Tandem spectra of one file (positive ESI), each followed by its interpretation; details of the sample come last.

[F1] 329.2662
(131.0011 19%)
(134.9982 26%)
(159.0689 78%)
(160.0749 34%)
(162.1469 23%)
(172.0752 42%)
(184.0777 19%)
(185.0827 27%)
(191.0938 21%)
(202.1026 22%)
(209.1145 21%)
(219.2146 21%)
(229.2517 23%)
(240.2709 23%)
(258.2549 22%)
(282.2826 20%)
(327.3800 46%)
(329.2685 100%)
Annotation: Tentative composition C22H34NO+. The selected precursor is its M+1 isotope peak. tR 470 s.

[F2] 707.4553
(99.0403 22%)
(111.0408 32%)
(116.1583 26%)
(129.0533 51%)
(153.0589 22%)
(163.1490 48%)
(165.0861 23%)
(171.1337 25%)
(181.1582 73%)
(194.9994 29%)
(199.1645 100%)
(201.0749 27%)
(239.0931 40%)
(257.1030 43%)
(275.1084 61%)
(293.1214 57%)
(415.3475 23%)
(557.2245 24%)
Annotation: Tentative composition C36H67O13+. Another ion of the same compound would help confirm this. tR 497 s.

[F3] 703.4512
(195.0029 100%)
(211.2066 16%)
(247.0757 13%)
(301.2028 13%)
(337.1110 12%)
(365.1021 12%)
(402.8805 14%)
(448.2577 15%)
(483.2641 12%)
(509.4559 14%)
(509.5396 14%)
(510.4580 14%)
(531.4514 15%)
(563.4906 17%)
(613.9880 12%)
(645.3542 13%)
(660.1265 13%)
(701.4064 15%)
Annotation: Tentative composition C35H69NaO10P+. tR 520 s.
Peaks:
531.4514 C31H64O4P+
483.2641 C20H45NaO9P+
211.2066 C14H27O+

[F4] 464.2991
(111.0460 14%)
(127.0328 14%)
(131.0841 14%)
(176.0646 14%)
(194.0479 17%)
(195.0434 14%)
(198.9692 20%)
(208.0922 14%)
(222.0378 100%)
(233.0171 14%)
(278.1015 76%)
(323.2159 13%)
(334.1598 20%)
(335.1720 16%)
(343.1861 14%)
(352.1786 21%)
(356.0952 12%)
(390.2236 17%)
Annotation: Tentative composition C24H43NNaO6+. tR 583 s.

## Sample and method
Sample origin: Pseudomonas aeruginosa
Instrument: maXis
Preparation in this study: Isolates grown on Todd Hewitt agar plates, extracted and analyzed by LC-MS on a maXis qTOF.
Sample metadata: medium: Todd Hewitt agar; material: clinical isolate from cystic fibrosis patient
Data set: CF Strains Todd Hewitt Agar
Accession: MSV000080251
